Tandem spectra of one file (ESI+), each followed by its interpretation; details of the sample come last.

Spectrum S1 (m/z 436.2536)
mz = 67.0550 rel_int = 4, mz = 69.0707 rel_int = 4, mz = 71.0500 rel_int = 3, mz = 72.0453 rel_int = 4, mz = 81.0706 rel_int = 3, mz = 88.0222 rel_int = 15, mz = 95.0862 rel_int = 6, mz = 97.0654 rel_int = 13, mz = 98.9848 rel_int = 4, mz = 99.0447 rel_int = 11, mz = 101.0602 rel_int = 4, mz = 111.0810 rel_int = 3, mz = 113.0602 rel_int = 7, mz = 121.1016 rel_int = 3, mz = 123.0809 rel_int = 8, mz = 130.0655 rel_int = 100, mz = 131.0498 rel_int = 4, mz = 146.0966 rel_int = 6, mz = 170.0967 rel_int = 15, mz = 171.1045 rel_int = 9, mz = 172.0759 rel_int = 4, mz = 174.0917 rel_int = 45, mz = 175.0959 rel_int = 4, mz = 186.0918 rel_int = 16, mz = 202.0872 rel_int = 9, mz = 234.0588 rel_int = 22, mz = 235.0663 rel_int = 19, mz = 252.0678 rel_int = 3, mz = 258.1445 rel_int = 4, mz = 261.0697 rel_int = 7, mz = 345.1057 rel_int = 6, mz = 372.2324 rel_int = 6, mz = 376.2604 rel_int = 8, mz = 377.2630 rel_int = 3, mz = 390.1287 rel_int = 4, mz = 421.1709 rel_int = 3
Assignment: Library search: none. Ranked ion formulas (unconfirmed): C24H38NO4S+ (80% of fragment height). By mass alone: 146.0966 C10H12N+, 130.0655 C9H8N+, 123.0809 C8H11O+, 113.0602 C6H9O2+, 99.0447 C5H7O2+, 97.0654 C6H9O+, 95.0862 C7H11+. Possible markers: 130.0655 (indole methylene). Retention 1289 s.

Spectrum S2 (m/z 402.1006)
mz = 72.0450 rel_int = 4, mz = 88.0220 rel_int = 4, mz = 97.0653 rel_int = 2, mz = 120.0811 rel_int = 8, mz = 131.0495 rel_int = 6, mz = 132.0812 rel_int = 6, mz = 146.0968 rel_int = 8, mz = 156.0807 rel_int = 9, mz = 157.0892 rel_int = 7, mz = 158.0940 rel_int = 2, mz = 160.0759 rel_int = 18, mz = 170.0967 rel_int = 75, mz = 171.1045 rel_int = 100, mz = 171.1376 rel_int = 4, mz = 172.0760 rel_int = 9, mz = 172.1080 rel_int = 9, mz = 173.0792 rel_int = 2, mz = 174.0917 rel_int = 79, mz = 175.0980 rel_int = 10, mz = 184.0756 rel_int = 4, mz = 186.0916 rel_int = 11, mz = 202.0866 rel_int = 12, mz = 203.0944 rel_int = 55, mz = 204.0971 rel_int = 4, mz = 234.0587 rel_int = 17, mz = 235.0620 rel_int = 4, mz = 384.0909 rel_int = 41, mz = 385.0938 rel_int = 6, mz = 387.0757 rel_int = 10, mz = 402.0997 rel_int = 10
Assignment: Tentative composition C20H20NO6S+. (p = 0.75). Retention 1289 s.
Fragment ions: 120.0811 C8H10N+; 131.0495 C9H7O+; 132.0812 C9H10N+; 146.0968 C10H12N+; 156.0807 C11H10N+; 160.0759 C10H10NO+; 172.0760 C11H10NO+; 186.0916 C12H12NO+; 202.0866 C12H12NO2+; 203.0944 C12H13NO2+•; 234.0587 C12H12NO2S+; 384.0909 C20H18NO5S+ (loss of H2O); 402.0997 C20H20NO6S+ precursor

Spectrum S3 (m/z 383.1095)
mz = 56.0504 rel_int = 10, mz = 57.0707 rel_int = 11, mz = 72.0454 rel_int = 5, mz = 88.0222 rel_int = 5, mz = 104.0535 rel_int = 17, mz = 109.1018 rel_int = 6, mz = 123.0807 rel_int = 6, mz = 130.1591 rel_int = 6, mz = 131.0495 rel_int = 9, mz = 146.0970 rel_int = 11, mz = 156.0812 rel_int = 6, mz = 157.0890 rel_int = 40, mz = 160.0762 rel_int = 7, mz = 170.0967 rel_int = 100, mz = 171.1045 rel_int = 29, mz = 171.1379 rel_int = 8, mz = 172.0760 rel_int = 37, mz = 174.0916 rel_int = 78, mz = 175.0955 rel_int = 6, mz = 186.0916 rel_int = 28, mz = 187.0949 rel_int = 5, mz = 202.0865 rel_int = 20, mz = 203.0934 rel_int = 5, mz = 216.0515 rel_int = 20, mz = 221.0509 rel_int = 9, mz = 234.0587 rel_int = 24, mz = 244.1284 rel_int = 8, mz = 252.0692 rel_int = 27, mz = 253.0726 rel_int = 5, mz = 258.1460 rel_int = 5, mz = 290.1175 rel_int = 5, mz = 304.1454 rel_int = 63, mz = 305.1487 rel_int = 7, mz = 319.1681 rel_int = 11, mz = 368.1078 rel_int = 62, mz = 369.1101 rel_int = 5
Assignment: [M+H]+ of C17H22N2O4S2; best candidate, uncertain: CSCCC(NS(=O)(=O)c1cccc2c(N(C)C)cccc12)C(=O)O. (p = 0.55). Retention 1289 s.
Possible structures for C17H22N2O4S2 [M+H]+ (probability): CSCCC(NS(=O)(=O)c1cccc2c(N(C)C)cccc12)C(=O)O: 0.55; other: 0.45
Fragment ions: 56.0504 C3H6N+; 57.0707 C4H9+; 72.0454 C3H6NO+; 88.0222 C3H6NS+; 104.0535 C4H10NS+; 109.1018 C8H13+; 123.0807 C8H11O+; 131.0495 C9H7O+; 146.0970 C10H12N+; 156.0812 C11H10N+; 157.0890 C11H11N+•; 160.0762 C10H10NO+; 171.1379 C10H19O2+; 172.0760 C11H10NO+; 186.0916 C12H12NO+; 202.0865 C12H12NO2+; 203.0934 C10H19S2+; 216.0515 C9H14NOS2+; 234.0587 C12H12NO2S+; 252.0692 C12H14NO3S+; 319.1681 C17H23N2O4+ (loss of S2)

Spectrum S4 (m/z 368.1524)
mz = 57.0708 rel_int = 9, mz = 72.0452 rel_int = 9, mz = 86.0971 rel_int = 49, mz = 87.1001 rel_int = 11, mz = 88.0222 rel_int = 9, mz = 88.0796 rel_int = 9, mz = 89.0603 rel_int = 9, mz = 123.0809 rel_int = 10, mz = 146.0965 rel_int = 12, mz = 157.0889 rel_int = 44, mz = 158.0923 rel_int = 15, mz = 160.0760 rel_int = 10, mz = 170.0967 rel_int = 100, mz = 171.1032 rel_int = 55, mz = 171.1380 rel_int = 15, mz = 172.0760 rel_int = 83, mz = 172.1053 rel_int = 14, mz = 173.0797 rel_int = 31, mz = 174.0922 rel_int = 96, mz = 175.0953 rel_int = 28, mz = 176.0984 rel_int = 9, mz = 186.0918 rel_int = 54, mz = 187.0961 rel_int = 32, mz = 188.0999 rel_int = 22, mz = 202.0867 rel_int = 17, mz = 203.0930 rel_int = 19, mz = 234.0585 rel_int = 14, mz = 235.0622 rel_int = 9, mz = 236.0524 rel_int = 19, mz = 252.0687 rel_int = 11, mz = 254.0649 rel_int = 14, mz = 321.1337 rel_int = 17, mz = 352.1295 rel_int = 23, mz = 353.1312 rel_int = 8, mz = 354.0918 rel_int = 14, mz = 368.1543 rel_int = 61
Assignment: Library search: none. No confident formula. By mass alone: 146.0965 C10H12N+, 123.0809 C8H11O+, 89.0603 C4H9O2+, 86.0971 C5H12N+, 72.0452 C3H6NO+, 57.0708 C4H9+. Retention 1289 s.

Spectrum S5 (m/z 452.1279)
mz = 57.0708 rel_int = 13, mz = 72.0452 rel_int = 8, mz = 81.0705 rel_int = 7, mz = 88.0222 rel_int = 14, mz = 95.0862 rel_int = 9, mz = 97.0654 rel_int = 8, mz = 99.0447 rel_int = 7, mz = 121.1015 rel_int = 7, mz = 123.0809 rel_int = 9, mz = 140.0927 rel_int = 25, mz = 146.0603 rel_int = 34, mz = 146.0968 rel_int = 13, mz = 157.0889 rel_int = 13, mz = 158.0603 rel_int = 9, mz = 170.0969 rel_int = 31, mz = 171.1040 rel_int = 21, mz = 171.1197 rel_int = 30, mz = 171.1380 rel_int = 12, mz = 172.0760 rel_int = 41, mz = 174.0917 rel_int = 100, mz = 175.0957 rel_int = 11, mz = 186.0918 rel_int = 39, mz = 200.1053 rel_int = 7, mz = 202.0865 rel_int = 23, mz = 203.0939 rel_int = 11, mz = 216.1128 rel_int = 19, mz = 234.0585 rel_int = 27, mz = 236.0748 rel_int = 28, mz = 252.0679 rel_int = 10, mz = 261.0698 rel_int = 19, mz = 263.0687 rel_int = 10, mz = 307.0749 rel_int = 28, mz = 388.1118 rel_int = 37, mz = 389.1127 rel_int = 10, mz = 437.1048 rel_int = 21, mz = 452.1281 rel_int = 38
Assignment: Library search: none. Ranked ion formulas (unconfirmed): C23H22N3O5S+ (81% of fragment height). Losses from the precursor: CH2O2 + H2O to 388.1118. By mass alone: 146.0968 C10H12N+, 123.0809 C8H11O+, 121.1015 C9H13+, 99.0447 C5H7O2+, 97.0654 C6H9O+, 95.0862 C7H11+, 81.0705 C6H9+, 72.0452 C3H6NO+, 57.0708 C4H9+. Retention 1289 s.

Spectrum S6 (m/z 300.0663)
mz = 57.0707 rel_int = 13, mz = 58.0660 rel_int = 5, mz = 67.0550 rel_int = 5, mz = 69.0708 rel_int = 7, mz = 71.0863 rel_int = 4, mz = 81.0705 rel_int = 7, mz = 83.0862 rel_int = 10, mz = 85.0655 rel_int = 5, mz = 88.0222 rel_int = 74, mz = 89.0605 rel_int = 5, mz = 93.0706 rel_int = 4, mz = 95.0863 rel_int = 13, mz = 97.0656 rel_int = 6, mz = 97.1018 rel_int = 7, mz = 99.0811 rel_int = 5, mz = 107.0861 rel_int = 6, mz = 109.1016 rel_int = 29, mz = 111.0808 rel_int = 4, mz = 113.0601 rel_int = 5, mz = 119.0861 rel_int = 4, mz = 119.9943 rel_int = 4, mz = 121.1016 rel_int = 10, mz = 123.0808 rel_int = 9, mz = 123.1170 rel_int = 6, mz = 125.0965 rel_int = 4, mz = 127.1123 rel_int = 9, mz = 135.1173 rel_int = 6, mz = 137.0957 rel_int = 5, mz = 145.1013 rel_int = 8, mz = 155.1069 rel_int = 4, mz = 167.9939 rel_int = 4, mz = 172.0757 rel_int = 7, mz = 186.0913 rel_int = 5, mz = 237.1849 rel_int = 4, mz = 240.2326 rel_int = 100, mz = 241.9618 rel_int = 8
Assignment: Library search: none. No confident formula. By mass alone: 121.1016 C9H13+, 109.1016 C8H13+, 107.0861 C8H11+, 97.1018 C7H13+, 97.0656 C6H9O+, 95.0863 C7H11+, 85.0655 C5H9O+, 83.0862 C6H11+, 81.0705 C6H9+, 69.0708 C5H9+, 58.0660 C3H8N+, 57.0707 C4H9+. Retention 1290 s.

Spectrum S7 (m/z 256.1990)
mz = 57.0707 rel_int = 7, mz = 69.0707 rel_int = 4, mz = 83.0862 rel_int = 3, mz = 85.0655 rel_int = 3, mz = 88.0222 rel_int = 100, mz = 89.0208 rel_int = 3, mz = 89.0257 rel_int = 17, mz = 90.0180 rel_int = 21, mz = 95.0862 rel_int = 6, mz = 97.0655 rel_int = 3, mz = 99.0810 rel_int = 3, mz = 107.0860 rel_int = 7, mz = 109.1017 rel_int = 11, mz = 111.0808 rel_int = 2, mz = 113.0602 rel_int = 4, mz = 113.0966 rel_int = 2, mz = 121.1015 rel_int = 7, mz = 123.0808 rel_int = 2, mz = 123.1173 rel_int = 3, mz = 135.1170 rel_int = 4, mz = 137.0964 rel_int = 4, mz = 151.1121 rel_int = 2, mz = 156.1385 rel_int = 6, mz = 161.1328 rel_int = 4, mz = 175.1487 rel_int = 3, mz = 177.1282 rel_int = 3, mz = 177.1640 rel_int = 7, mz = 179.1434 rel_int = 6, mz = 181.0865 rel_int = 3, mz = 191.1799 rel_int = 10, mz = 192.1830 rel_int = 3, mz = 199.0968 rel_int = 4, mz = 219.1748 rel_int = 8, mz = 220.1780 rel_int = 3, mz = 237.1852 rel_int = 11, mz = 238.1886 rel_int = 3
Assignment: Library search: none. No confident formula. By mass alone: 57.0707 C4H9+. Retention 1290 s.

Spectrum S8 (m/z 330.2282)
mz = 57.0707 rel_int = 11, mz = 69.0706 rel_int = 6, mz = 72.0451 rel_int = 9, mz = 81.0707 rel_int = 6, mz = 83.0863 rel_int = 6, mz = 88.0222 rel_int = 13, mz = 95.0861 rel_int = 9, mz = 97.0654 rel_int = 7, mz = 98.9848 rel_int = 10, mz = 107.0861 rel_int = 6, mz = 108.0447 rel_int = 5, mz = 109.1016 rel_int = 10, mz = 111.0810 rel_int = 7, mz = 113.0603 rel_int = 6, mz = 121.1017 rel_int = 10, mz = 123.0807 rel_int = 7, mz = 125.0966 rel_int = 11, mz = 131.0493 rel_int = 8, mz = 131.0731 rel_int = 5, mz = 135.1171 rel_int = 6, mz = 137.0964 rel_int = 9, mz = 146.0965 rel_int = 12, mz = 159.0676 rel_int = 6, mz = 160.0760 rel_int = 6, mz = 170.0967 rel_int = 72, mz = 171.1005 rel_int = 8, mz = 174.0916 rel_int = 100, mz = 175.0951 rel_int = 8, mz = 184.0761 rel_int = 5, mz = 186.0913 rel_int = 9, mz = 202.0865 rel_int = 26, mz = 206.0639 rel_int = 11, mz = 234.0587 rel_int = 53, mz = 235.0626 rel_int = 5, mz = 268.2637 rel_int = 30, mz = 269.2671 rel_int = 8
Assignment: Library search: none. No confident formula. By mass alone: 159.0676 C8H7N4+, 135.1171 C10H15+, 125.0966 C8H13O+, 121.1017 C9H13+, 113.0603 C6H9O2+, 111.0810 C7H11O+, 109.1016 C8H13+, 108.0447 C6H6NO+, 107.0861 C8H11+, 97.0654 C6H9O+, 95.0861 C7H11+, 83.0863 C6H11+, 81.0707 C6H9+, 72.0451 C3H6NO+, 69.0706 C5H9+, 57.0707 C4H9+. Retention 1290 s.

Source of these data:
Source given for the study: environmental samples
Study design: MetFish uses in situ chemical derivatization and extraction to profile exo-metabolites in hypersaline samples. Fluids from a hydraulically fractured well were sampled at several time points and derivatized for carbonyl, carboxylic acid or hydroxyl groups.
This injection: material: fracking fluid; method: amino acid targeted analysis
Title: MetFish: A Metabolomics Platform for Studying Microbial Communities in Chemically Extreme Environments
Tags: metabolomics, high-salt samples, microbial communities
